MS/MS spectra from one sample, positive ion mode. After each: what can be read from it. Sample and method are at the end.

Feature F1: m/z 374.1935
1) 60.0260=2
2) 63.9761=1
3) 81.0707=2 [C6H9+]
4) 95.0859=2 [C7H11+]
5) 96.8976=1
6) 121.1029=2
7) 123.1181=2
8) 137.0973=1
9) 138.0534=3 [C5H9NNaO2+]
10) 202.1090=2
11) 277.1398=12 [C14H22NaO4+ (loss of C5H7NO)]
12) 278.1482=2
13) 288.2448=2
14) 374.1936=100 [C19H29NNaO5+ precursor]
What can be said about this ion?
Best ion formula, uncertain: C19H29NNaO5+. A better scan would help confirm this. (p = 0.82). tR 3.9 min.
Candidates for C19H29NO5 [M+Na]+, with the chance of each: dipivefrin, CNCC(O)c1ccc(OC(=O)C(C)(C)C)c(OC(=O)C(C)(C)C)c1 0.34; none of these 0.66

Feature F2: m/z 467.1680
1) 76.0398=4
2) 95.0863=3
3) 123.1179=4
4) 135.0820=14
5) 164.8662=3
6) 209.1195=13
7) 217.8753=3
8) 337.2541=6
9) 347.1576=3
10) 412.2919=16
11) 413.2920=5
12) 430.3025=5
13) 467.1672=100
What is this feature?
The ion is C24H28NaO8+. This ion alone may not settle the call. tR 3.9 min.

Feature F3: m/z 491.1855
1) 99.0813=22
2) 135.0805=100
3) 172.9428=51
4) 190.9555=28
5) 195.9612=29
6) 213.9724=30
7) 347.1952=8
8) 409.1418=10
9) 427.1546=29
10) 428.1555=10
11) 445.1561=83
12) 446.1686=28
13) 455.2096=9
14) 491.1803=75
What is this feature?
Fragments with one fitting formula: 135.0805 C9H11O+, 99.0813 C6H11O+. tR 3.9 min.

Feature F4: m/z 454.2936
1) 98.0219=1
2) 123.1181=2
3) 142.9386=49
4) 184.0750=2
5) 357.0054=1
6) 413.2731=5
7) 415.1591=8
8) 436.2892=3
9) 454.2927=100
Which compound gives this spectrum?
The ion is C26H41NNaO4+. This ion alone may not settle the call. tR 4.0 min.

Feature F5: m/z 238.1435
1) 57.0706=5 [C4H9+]
2) 81.0704=5 [C6H9+]
3) 87.0441=18 [C4H7O2+]
4) 89.0603=5
5) 109.1021=6
6) 123.0802=10 [C8H11O+]
7) 135.0821=7
8) 137.0981=6
9) 158.0828=6
10) 172.0966=28 [C8H14NO3+ (loss of C5H6)]
11) 178.1225=100 [C11H16NO+ (loss of C2H4O2)]
12) 179.1285=15
13) 181.0880=7
14) 238.1433=87 [C13H20NO3+ precursor]
Annotation?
C13H20NO3+; most likely C13H19NO3 as [M+H]+. No structure assigned. (p = 0.81). tR 4.0 min.
Candidates for C13H19NO3 [M+H]+, with the chance of each: CC(=O)OCCN1C2C=CC1C(C)C(=O)C2C 0.11; none of these 0.89

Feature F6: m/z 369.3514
1) 81.0699=57 [C6H9+]
2) 83.0864=28 [C6H11+]
3) 95.0853=50 [C7H11+]
4) 107.0866=29
5) 109.1012=55 [C8H13+]
6) 123.1183=41
7) 124.0870=41
8) 133.1014=43 [C10H13+]
9) 135.1171=69 [C10H15+]
10) 147.1170=88 [C11H15+]
11) 161.1345=77
12) 175.1509=36
13) 215.1825=29
14) 369.3511=100 [C27H45+ precursor]
What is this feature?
The ion is C27H45+. Likely class: Steroids and steroid derivatives. A better scan would help confirm this. (p = 0.95). tR 4.0 min.
Candidates, with the chance of each: 5-beta-cholestan-3-beta,6-beta-diol, CC(C)CCCC(C)C1CCC2C3CC(O)C4CC(O)CCC4(C)C3CCC12C as [M+H-2H2O]+ 0.08; Cholesterol, CC(C)CCCC(C)C1CCC2C3CC=C4CC(O)CCC4(C)C3CCC12C as [M+H-H2O]+ 0.06; 5beta-cholestane-3alpha,7alpha-diol, CC(C)CCCC(C)C1CCC2C3C(O)CC4CC(O)CCC4(C)C3CCC12C as [M+H-2H2O]+ 0.06; CC(C)CC=CC(C)C1CCC2C3CC=C4CCCCC4(C)C3CCC12C as [M+H]+ 0.05; CC(C)CCCC(C)C1C(O)CC2C3CCC4CC(O)CCC4(C)C3CCC21C as [M+H-2H2O]+ 0.03; none of these 0.72

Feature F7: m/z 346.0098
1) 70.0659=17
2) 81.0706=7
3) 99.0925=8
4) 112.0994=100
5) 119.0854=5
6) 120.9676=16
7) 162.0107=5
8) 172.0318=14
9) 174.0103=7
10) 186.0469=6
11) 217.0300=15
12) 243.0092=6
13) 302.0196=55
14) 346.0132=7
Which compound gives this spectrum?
Mass differences fit CO2 to 302.0196. Fragments with one fitting formula: 119.0854 C9H11+, 99.0925 C5H11N2+, 81.0706 C6H9+, 70.0659 C4H8N+. Possible markers: 70.0659 (proline immonium). tR 4.0 min.

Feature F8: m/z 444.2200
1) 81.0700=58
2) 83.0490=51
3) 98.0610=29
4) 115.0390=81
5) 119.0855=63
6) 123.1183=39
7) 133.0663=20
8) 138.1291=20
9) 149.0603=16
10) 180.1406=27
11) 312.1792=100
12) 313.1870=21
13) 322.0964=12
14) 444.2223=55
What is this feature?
Mass differences fit C5H8O4 to 312.1792. Fragments with one fitting formula: 119.0855 C9H11+, 115.0390 C5H7O3+, 81.0700 C6H9+. Ranked ion formulas (unconfirmed): C25H34NO4S+ (64% of fragment height). tR 4.0 min.

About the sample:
Sample origin: Homo sapiens
MS platform: Q Exactive
Preparation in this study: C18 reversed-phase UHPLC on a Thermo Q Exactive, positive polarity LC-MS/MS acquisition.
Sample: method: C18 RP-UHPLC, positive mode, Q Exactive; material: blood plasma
Dataset: ONR HumanStudy
